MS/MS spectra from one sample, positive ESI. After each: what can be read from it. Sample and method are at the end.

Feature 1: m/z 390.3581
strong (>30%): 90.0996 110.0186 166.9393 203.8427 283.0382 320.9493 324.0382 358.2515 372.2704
Composition C22H48NO4+; not identified further. This ion alone may not settle the call. Retention time: 763 s.

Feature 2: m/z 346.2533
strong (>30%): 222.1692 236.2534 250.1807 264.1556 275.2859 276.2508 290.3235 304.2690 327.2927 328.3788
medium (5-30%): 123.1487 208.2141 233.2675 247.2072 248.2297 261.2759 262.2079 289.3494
Composition C25H32N+; not identified further. This scan alone may not settle the call. Much of the strong signal is not assigned to this ion. Retention time: 805 s.

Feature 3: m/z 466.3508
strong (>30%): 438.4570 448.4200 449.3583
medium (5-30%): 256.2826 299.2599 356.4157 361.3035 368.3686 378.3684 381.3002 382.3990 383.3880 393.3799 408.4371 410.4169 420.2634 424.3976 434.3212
Composition C25H49NNaO5+; not identified further. This ion alone may not settle the call. Much of the strong signal is not assigned to this ion. Retention time: 822 s.

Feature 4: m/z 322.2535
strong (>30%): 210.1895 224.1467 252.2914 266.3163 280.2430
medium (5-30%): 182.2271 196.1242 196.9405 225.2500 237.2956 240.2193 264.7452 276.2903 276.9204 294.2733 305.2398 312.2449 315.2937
Composition C23H32N+; not identified further. This scan alone may not settle the call. Much of the strong signal is not assigned to this ion. Retention time: 781 s.

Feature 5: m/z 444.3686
strong (>30%): 116.0708 [C5H10NO2+] 311.2951 [C20H39O2+]
medium (5-30%): 95.0860 [C7H11+] 97.1017 [C7H13+] 109.1022 [C8H13+] 123.1169 [C9H15+] 137.1333 [C10H17+] 149.1336 [C11H17+] 383.2865 425.3803 426.3223 426.3838
weak (<5%): 111.1177 [C8H15+] 135.1179 [C10H15+] 163.1493 [C12H19+] 167.9953 359.2640 361.2789
C25H50NO5+; most likely C25H49NO5 as [M+H]+. No structure assigned. Retention time: 824 s.

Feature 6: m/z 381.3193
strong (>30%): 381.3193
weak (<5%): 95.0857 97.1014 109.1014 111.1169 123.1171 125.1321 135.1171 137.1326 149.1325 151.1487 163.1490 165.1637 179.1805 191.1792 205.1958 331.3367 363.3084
Mass differences fit H2O to 363.3084. Small ions: 165.1637 C12H21+, 163.1490 C12H19+, 151.1487 C11H19+, 149.1325 C11H17+, 137.1326 C10H17+, 135.1171 C10H15+, 125.1321 C9H17+, 123.1171 C9H15+, 111.1169 C8H15+, 109.1014 C8H13+, 97.1014 C7H13+, 95.0857 C7H11+. Candidate ion formulas, none certain: C24H45OS+ 0.48. Retention time: 783 s.

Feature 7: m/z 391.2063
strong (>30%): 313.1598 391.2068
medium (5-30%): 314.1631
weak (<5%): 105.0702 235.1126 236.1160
Mass differences fit C6H6 to 313.1598. Small ions: 105.0702 C8H9+. Retention time: 830 s.

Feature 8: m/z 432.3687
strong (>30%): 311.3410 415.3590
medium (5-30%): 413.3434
Ion formula probably C24H50NO5+. This scan alone may not settle the call. Retention time: 823 s.

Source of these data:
Source: Homo sapiens
Instrument: LTQ Orbitrap Velos
Preparation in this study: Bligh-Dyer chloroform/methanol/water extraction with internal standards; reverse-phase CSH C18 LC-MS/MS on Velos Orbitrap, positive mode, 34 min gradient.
Material: cells
Strain: HEK293T
Time: 48 h
Treatment: viral protein NSP5 C145A mutant plasmid
Study: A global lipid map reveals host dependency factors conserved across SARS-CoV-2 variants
